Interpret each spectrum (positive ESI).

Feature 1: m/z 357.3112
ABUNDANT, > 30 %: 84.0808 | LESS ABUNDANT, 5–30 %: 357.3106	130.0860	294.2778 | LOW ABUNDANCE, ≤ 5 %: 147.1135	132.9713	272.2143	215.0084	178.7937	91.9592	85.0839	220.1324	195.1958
Peaks explained: 130.0860 C6H12NO2+, 84.0808 C5H10N+. Likely formula C20H40N2O3 ([M+H]+, ion C20H41N2O3+). Likely class: Carboxylic acids and derivatives. Estimated probability 0.98. It comes off at 5.5 min.
Structure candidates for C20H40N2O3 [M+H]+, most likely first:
  N6-myristoyl lysine, CCCCCCCCCCCCCC(=O)NCCCCC(N)C(=O)O, p=13%
  Lys-C14:0, CCCCCCCCCCCCCC(=O)NC(CCCCN)C(=O)O, p=13%
  none of these, p=74%

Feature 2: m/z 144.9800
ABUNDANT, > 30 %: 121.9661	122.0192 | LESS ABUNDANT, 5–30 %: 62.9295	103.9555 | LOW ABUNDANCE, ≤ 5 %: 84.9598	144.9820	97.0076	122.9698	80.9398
Likely inorganic or metal-containing ion. Estimated probability 0.80. It comes off at 5.7 min.

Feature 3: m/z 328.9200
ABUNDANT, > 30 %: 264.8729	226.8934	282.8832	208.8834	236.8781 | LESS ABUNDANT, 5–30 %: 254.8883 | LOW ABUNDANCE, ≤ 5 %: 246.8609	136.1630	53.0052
Likely inorganic or metal-containing ion. Estimated probability 0.80. It comes off at 6.1 min.

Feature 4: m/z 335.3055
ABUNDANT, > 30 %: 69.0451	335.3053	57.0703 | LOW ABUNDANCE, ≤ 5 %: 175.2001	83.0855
The ion is C21H39N2O+. A better scan would help confirm this. Estimated probability 0.96. It comes off at 6.2 min.
Structure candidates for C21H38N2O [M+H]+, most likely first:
  1-imidazol-1-yloctadecan-1-one, CCCCCCCCCCCCCCCCCC(=O)n1ccnc1, p=5%
  1-(3-cyclohexyl-3-nonoxypropyl)imidazole, CCCCCCCCCOC(CCn1ccnc1)C1CCCCC1, p=3%
  1-(1H-imidazol-2-yl)octadecan-1-one, CCCCCCCCCCCCCCCCCC(=O)c1ncc[nH]1, p=3%
  none of these, p=89%

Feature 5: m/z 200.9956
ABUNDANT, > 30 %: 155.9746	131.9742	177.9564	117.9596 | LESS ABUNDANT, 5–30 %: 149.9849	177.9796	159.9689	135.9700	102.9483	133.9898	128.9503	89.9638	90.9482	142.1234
Likely inorganic or metal-containing ion. Estimated probability 0.80. It comes off at 6.2 min.

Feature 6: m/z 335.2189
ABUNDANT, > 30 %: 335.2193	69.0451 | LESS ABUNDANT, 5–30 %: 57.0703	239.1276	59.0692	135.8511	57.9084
No annotation. It comes off at 6.2 min.

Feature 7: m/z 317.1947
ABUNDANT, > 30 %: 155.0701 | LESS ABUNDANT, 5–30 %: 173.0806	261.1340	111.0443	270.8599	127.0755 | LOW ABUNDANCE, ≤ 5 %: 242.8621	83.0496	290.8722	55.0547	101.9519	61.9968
Fragments: 261.1340 C12H21O6+, 173.0806 C8H13O4+, 155.0701 C8H11O3+, 127.0755 C7H11O2+, 111.0443 C6H7O2+, 83.0496 C5H7O+. Ion formula probably C16H29O6+. Estimated probability 0.81. It comes off at 6.4 min.
Structure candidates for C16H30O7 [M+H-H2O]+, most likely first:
  6-[2-[2-(2-butoxyethoxy)ethoxy]ethoxy]-6-oxohexanoic acid, CCCCOCCOCCOCCOC(=O)CCCCC(=O)O, p=18%
  CCCCOCCOCCOC(=O)CCCCC(=O)OCCO (in silico), p=6%
  none of these, p=76%

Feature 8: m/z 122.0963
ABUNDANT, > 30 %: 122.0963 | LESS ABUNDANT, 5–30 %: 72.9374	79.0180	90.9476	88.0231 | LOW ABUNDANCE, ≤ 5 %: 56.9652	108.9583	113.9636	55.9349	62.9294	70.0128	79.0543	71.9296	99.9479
Ion formula probably C8H12N+. This spectrum alone may not be enough to confirm it. It comes off at 6.5 min.

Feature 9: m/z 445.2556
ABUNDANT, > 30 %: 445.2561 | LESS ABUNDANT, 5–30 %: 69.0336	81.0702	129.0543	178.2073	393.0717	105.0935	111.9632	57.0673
Peaks explained: 81.0702 C6H9+, 69.0336 C4H5O+. Ion formula probably C24H38NaO6+. It comes off at 6.5 min.

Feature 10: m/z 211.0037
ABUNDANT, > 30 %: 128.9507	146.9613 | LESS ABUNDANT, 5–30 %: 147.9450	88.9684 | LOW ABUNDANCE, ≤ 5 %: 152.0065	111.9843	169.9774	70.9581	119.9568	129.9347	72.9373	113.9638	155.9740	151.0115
Likely inorganic or metal-containing ion. Estimated probability 0.80. It comes off at 6.6 min.

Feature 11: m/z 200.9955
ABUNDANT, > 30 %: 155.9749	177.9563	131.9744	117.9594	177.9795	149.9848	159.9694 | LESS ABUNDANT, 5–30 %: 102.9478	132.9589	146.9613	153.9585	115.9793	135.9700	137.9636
Likely inorganic or metal-containing ion. Estimated probability 0.80. It comes off at 6.9 min.

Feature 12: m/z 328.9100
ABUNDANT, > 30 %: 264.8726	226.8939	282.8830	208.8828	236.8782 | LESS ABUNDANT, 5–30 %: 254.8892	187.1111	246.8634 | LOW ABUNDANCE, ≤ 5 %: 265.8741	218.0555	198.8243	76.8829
Likely inorganic or metal-containing ion. Estimated probability 0.80. It comes off at 7.1 min.

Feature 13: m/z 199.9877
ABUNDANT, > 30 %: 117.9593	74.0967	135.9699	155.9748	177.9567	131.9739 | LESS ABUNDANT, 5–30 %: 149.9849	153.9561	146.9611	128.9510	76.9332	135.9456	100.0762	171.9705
Likely inorganic or metal-containing ion. A better scan would help confirm this. Estimated probability 0.78. It comes off at 7.2 min.

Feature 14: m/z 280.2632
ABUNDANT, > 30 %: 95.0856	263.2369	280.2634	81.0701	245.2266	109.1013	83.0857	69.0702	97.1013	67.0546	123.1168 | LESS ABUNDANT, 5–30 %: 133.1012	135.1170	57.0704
Neutral losses: NH3 to 263.2369, H2O + NH3 to 245.2266. The ion is C18H34NO+. Likely class: Fatty Acyls. Estimated probability 1.00. It comes off at 7.3 min.

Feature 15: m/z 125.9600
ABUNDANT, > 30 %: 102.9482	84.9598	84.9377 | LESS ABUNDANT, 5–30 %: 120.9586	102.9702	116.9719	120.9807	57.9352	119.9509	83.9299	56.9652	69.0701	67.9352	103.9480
Likely inorganic or metal-containing ion. Estimated probability 0.80. It comes off at 7.4 min.

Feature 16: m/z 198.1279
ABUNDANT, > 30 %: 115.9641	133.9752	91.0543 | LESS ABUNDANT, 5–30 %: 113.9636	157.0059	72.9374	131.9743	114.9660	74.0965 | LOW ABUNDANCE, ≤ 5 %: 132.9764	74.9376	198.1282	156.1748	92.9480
The ion is C14H16N+. Much of the strong signal is not assigned to this ion. It comes off at 8.0 min.

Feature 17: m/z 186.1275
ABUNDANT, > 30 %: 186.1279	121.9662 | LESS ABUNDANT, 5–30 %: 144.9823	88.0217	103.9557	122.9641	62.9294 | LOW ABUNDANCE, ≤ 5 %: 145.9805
Likely inorganic or metal-containing ion. Estimated probability 0.80. It comes off at 8.4 min.

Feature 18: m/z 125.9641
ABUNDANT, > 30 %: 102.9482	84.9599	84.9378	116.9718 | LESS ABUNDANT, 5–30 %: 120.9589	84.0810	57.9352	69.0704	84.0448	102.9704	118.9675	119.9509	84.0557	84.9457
Likely inorganic or metal-containing ion. Estimated probability 0.80. It comes off at 8.4 min.

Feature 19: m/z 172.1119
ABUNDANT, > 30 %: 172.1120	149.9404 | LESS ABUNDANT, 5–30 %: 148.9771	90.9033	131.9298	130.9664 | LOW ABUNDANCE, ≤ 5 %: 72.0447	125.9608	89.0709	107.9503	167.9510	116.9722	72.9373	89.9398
Unknown. It comes off at 8.6 min.

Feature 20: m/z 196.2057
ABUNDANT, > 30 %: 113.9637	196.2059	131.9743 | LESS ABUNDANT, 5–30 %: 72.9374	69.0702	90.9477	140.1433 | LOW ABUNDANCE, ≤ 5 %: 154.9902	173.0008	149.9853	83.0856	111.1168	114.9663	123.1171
Likely inorganic or metal-containing ion. Estimated probability 0.80. It comes off at 8.6 min.

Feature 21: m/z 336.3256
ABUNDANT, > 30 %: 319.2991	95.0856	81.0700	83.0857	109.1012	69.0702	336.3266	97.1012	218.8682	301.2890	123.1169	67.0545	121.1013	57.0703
Neutral losses: NH3 to 319.2991, H2O + NH3 to 301.2890. Fragment formulas: 319.2991 C22H39O+, 95.0856 C7H11+. A weak lead: FA 22:2 amide, C22H41NO, [M+H]+. Estimated probability 0.92. It comes off at 8.6 min.

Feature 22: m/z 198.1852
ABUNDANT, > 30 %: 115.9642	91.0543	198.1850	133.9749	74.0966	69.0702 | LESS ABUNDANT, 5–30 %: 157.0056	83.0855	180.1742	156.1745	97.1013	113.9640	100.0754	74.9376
Neutral losses: H2O to 180.1742, C2H2O to 156.1745. Fragment formulas: 91.0543 C7H7+, 74.0966 C4H12N+, 69.0702 C5H9+. Likely formula C12H23NO ([M+H]+, ion C12H24NO+). Estimated probability 0.84. It comes off at 8.7 min.
Structure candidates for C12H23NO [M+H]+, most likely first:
  Azacyclotridecan-2-one, O=C1CCCCCCCCCCCN1, p=26%
  2-cyclohexyl-N,N-diethylacetamide, CCN(CC)C(=O)CC1CCCCC1, p=5%
  none of these, p=69%

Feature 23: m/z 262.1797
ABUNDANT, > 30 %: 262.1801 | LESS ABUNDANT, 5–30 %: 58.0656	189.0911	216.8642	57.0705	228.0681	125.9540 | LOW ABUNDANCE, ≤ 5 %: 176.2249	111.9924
The ion is C16H24NO2+. A better scan would help confirm this. Estimated probability 0.96. It comes off at 9.0 min.
Structure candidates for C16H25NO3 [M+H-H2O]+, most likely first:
  Axomadol, COc1cccc(C2(O)CC(O)CCC2CN(C)C)c1, p=28%
  none of these, p=72%

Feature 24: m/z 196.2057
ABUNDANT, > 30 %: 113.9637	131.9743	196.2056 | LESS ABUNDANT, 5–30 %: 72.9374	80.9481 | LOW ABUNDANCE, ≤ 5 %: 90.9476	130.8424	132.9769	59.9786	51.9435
Likely inorganic or metal-containing ion. Estimated probability 0.80. It comes off at 9.3 min.

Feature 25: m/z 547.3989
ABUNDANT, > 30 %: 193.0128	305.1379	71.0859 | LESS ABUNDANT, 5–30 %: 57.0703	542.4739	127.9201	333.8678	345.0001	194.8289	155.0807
Fragments: 305.1379 C17H21O5+, 193.0128 C9H5O5+. Likely formula C33H54O6 ([M+H]+, ion C33H55O6+). Likely class: Benzene and substituted derivatives. Estimated probability 0.98. It comes off at 10.2 min.
Structure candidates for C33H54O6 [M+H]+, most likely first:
  Tris(2-ethylhexyl)trimellitate, CCCCC(CC)COC(=O)c1ccc(C(=O)OCC(CC)CCCC)c(C(=O)OCC(CC)CCCC)c1, p=30%
  tris(6-methylheptyl) benzene-1,2,4-tricarboxylate, CC(C)CCCCCOC(=O)c1ccc(C(=O)OCCCCCC(C)C)c(C(=O)OCCCCCC(C)C)c1, p=12%
  trioctyl benzene-1,2,4-tricarboxylate, CCCCCCCCOC(=O)c1ccc(C(=O)OCCCCCCCC)c(C(=O)OCCCCCCCC)c1, p=11%
  tris(2-ethylhexyl) benzene-1,2,3-tricarboxylate, CCCCC(CC)COC(=O)c1cccc(C(=O)OCC(CC)CCCC)c1C(=O)OCC(CC)CCCC, p=4%
  tris(6-methylheptyl) benzene-1,2,3-tricarboxylate, CC(C)CCCCCOC(=O)c1cccc(C(=O)OCCCCCC(C)C)c1C(=O)OCCCCCC(C)C, p=4%
  none of these, p=39%

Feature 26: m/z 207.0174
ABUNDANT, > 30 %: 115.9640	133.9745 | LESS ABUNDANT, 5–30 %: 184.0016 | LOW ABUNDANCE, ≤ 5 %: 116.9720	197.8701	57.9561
Likely inorganic or metal-containing ion. Estimated probability 0.80. It comes off at 11.5 min.

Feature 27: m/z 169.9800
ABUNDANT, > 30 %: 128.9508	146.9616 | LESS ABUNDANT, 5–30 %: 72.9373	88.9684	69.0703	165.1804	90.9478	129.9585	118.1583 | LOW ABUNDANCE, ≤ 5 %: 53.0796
Likely inorganic or metal-containing ion. Estimated probability 0.80. It comes off at 11.7 min.

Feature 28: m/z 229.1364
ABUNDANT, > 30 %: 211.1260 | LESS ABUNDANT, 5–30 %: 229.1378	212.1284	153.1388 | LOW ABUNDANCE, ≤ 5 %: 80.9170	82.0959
Neutral losses: H2O to 211.1260. Formula candidates: C11H21N2OS+ (score 0.77, explains 72%). If right, neutral C11H20N2OS, [M+H]+. Under C11H21N2OS+: peaks explained: 211.1260 C11H19N2S+, 153.1388 C9H17N2+. It comes off at 11.7 min.

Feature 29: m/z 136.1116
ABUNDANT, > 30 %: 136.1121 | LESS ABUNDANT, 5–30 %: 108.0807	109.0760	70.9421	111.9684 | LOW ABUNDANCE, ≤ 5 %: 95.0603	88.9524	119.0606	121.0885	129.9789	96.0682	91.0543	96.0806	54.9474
Neutral losses: C2H4 to 108.0807, C2H7N to 91.0543. The ion is C9H14N+. A better scan would help confirm this. It comes off at 11.8 min.

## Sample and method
Organism or sample type: Rattus norvegicus
Instrument: Q Exactive
Preparation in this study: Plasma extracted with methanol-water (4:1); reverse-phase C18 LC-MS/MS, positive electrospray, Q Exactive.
Time: day 60
Treatment: prebiotic diet
Material: blood plasma
Latitude and longitude as deposited: 40.10 N, 102.50 W
Method: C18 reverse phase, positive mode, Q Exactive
Strain: Sprague-Dawley
Extract: methanol-water (4:1)
Light cycle: circadian disruption
Data set: ONR Primary - Rat - plasma
MassIVE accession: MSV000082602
